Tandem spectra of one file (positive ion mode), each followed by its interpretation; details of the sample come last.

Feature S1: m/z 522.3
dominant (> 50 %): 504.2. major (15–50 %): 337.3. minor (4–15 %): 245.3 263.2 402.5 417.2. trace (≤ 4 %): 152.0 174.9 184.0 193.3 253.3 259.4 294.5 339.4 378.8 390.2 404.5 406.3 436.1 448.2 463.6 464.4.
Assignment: Ion formula probably C24H45NO9P+. This spectrum alone may not be enough to confirm it. tR 5259 s. CE 35.

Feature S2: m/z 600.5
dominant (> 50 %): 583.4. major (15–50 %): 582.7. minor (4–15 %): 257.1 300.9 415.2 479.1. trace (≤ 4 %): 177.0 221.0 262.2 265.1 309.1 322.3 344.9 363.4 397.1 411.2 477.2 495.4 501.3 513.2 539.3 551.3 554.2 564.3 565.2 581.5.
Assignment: Ion formula probably C30H66NO10+. This spectrum alone may not be enough to confirm it. tR 5938 s. CE 35.

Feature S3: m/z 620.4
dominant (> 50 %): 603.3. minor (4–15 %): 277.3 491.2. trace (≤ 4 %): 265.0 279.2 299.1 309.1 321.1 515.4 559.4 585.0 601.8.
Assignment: Ion formula probably C32H62NO10+. This spectrum alone may not be enough to confirm it. tR 5354 s. CE 35.

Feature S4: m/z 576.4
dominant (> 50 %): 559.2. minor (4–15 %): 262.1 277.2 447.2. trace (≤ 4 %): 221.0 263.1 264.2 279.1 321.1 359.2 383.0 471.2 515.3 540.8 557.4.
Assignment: Ion formula probably C30H58NO9+. This spectrum alone may not be enough to confirm it. tR 5380 s. CE 35.

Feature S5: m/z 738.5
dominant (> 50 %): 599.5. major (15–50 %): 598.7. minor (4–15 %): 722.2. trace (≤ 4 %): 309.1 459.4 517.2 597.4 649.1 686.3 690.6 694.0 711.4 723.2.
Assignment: Ion formula probably C41H73NO8P+. This spectrum alone may not be enough to confirm it. tR 5971 s. CE 35.

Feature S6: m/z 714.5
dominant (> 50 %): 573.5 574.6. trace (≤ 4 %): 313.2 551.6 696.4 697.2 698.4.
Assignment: Ion formula probably C39H73NO8P+. This spectrum alone may not be enough to confirm it. tR 5767 s. CE 35.

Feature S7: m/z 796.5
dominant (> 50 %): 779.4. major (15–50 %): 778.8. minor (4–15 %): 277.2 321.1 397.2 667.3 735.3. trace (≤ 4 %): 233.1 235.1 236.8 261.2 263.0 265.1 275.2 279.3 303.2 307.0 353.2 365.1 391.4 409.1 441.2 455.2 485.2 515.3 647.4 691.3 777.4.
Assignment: Ion formula probably C40H78NO14+. This spectrum alone may not be enough to confirm it. tR 5273 s. CE 35.

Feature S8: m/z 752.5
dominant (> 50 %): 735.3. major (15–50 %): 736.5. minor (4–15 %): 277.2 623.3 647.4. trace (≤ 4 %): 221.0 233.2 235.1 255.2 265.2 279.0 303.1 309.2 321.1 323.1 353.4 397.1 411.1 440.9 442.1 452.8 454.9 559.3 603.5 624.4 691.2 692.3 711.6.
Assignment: Ion formula probably C38H74NO13+. This spectrum alone may not be enough to confirm it. tR 5294 s. CE 35.

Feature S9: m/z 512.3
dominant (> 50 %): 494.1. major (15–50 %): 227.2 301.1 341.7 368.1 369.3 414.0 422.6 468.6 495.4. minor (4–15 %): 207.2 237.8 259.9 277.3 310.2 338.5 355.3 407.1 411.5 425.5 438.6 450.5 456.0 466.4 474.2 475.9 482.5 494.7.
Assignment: Ion formula probably C26H39N3NaO6+. This spectrum alone may not be enough to confirm it. tR 4836 s. CE 35.

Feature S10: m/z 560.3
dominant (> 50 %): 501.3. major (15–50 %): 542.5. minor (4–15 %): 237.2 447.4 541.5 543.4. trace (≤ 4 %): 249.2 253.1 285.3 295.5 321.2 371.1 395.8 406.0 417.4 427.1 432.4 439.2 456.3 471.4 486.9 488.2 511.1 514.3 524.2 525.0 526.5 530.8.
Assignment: Ion formula probably C26H52KNO7P+. This spectrum alone may not be enough to confirm it. tR 5611 s. CE 35.

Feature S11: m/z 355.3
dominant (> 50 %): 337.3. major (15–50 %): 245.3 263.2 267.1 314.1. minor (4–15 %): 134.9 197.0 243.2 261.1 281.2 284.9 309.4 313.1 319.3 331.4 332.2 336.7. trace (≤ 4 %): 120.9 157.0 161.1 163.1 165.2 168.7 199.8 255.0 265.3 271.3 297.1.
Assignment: Ion formula probably C21H39O4+. This spectrum alone may not be enough to confirm it. tR 5979 s. CE 35.

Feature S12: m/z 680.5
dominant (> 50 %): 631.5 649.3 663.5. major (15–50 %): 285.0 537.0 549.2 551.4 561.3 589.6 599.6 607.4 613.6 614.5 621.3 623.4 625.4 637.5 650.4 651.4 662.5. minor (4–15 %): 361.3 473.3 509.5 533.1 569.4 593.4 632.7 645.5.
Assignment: Ion formula probably C42H67NO4P+. This spectrum alone may not be enough to confirm it. tR 6249 s. CE 35.

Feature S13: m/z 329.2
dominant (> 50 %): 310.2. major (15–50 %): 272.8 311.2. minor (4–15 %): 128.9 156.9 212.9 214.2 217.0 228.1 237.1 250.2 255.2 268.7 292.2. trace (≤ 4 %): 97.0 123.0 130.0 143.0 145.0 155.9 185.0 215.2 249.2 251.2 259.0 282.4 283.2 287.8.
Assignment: Ion formula probably C16H25O7+. This spectrum alone may not be enough to confirm it. tR 5848 s. CE 35.

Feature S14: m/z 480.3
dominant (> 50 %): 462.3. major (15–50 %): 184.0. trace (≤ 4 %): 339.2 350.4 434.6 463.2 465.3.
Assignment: Ion formula probably C23H47NO7P+. This spectrum alone may not be enough to confirm it. tR 4634 s. CE 35.

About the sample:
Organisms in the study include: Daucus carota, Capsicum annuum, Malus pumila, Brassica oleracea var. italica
Mass spectrometer: LTQ-FT (Thermo Fisher Scientific)
Sample metadata: tissue: peeled fruit; organism: Citrus sinensis; isolate: KDRI2022_SE62_KP011
Dataset: LC-MS analysis of 15 vegetables and fruits
